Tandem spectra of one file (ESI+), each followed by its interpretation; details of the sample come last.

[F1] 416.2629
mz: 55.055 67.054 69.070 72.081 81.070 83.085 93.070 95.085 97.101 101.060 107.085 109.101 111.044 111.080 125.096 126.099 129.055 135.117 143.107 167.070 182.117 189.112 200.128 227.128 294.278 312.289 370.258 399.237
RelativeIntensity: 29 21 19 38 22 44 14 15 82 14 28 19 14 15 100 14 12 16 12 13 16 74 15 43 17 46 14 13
label: [C4H7+] [C5H7+] [C5H9+] [C4H10N+] [C6H9+] [C6H11+] [C7H9+] [C7H11+] [C7H13+] [C5H9O2+] [C8H11+] [C8H13+] [C6H7O2+] [C7H11O+] [C8H13O+] - [C6H9O3+] [C10H15+] [C8H15O2+] [C9H11O3+] [C10H16NO2+] [C9H17O4+] [C10H18NO3+] [C12H19O4+] [C19H36NO+] - [C20H36NO5+ (CH2O2 lost)] [C21H35O7+ (NH3 lost)]
Interpretation: Best ion formula, uncertain: C21H38NO7+. A better scan would help confirm this. It comes off at 5.1 min.

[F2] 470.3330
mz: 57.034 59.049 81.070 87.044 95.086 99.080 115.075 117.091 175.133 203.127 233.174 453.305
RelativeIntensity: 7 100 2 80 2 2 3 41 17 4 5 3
label: [C3H5O+] [C3H7O+] - [C4H7O2+] - - - [C6H13O2+] [C9H19O3+] - [C12H25O4+] -
Interpretation: Best ion formula, uncertain: C22H48NO9+. It comes off at 5.1 min.

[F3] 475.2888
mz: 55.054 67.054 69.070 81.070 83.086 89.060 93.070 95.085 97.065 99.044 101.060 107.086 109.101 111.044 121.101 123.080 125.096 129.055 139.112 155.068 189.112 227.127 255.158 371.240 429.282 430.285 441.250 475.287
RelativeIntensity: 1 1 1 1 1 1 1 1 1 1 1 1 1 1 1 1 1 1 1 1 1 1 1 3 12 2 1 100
label: [C4H7+] [C5H7+] [C5H9+] [C6H9+] [C6H11+] [C4H9O2+] [C7H9+] [C7H11+] [C6H9O+] [C5H7O2+] [C5H9O2+] [C8H11+] [C8H13+] [C6H7O2+] [C9H13+] [C8H11O+] [C8H13O+] [C6H9O3+] [C9H15O+] [C6H12NaO3+] [C9H17O4+] [C12H19O4+] [C14H23O4+] [C18H36NaO6+] [C21H42NaO7+ (CH2O2 lost)] - - [precursor]
Interpretation: Best ion formula, uncertain: C22H44NaO9+. Another ion of the same compound would help confirm this. It comes off at 5.2 min.

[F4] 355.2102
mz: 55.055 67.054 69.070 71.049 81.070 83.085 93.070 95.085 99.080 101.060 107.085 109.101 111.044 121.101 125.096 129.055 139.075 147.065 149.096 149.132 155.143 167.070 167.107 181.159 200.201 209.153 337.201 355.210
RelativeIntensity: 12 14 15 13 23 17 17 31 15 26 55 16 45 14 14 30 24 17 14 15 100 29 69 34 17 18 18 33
label: [C4H7+] [C5H7+] [C5H9+] [C4H7O+] [C6H9+] [C6H11+] [C7H9+] [C7H11+] [C6H11O+] [C5H9O2+] [C8H11+] [C8H13+] [C6H7O2+] [C9H13+] [C8H13O+] [C6H9O3+] [C8H11O2+] [C6H11O4+] [C10H13O+] [C11H17+] [C10H19O+] [C9H11O3+] [C10H15O2+] [C12H21O+] - [C13H21O2+] [C19H29O5+ (H2O lost)] [precursor]
Interpretation: C19H31O6+; most likely C19H30O6 as [M+H]+. No structure assigned. A better scan would help confirm this. It comes off at 5.2 min.

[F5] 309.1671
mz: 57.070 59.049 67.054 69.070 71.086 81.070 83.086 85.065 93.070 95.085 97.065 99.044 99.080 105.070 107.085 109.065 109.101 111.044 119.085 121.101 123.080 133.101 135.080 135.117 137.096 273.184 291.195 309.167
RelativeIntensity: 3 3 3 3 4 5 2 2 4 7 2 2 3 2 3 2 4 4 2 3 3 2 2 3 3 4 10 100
label: [C4H9+] [C3H7O+] [C5H7+] [C5H9+] [C5H11+] [C6H9+] [C6H11+] [C5H9O+] [C7H9+] [C7H11+] [C6H9O+] [C5H7O2+] [C6H11O+] [C8H9+] [C8H11+] [C7H9O+] [C8H13+] [C6H7O2+] [C9H11+] [C9H13+] [C8H11O+] [C10H13+] [C9H11O+] [C10H15+] [C9H13O+] - - [precursor]
Interpretation: The ion is C15H26NaO5+. Another ion of the same compound would help confirm this. It comes off at 5.2 min.

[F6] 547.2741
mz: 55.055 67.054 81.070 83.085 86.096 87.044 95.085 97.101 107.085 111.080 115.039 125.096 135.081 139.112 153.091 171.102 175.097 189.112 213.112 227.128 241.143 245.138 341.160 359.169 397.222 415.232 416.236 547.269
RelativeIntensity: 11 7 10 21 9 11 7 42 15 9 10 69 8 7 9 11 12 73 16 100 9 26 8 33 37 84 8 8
label: [C4H7+] [C5H7+] [C6H9+] [C6H11+] - [C4H7O2+] [C7H11+] [C7H13+] [C8H11+] [C7H11O+] [C5H7O3+] [C8H13O+] [C9H11O+] [C9H15O+] [C9H13O2+] [C9H15O3+] [C8H15O4+] [C9H17O4+] [C11H17O4+] [C12H19O4+] [C13H21O4+] [C12H21O5+] [C17H25O7+] [C17H27O8+] [C21H33O7+] [C21H35O8+] - [precursor]
Interpretation: C26H43O12+; most likely C26H42O12 as [M+H]+. No structure assigned. Likely class: Carboxylic acids and derivatives. A better scan would help confirm this. It comes off at 5.2 min.
Structure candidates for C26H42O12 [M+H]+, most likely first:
  12% O=C(O)CCCCC(=O)OCCCCOC(=O)CCCCC(=O)OCCCCOC(=O)CCCCC(=O)O (in silico)
  88% none of these

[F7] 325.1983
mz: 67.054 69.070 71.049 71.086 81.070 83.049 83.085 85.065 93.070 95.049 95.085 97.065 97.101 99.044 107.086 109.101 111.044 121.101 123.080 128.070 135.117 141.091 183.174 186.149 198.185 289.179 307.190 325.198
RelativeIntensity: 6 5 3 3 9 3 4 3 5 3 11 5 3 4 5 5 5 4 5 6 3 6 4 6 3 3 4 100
label: [C5H7+] [C5H9+] [C4H7O+] [C5H11+] [C6H9+] [C5H7O+] [C6H11+] [C5H9O+] [C7H9+] [C6H7O+] [C7H11+] [C6H9O+] [C7H13+] [C5H7O2+] [C8H11+] [C8H13+] [C6H7O2+] [C9H13+] [C8H11O+] - [C10H15+] [C8H13O2+] [C12H23O+] - - - - [precursor]
Interpretation: C16H30NaO5+; most likely C16H30O5 as [M+Na]+. No structure assigned. Another ion of the same compound would help confirm this. It comes off at 5.2 min.

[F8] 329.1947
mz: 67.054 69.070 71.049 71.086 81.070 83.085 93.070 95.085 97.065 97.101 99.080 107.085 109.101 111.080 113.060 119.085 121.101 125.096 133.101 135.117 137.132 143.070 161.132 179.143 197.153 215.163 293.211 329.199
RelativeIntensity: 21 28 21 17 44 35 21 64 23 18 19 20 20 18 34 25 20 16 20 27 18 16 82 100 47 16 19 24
label: [C5H7+] [C5H9+] [C4H7O+] [C5H11+] [C6H9+] [C6H11+] [C7H9+] [C7H11+] [C6H9O+] [C7H13+] [C6H11O+] [C8H11+] [C8H13+] [C7H11O+] [C6H9O2+] [C9H11+] [C9H13+] [C8H13O+] [C10H13+] [C10H15+] [C10H17+] [C7H11O3+] [C12H17+] [C12H19O+] [C12H21O2+] [C12H23O3+] - [precursor]
Interpretation: Best ion formula, uncertain: C17H29O6+. A better scan would help confirm this. It comes off at 5.2 min.

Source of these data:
Source given for the study: built environment
Mass spectrometer: Q Exactive
Surface location: stair_handrail
Method: C18 positive ESI Q Exactive Plus
Setting: office building
Extract: 50% ethanol
Material: metal surface swab
Project: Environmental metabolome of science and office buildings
Keywords: built environment
Repository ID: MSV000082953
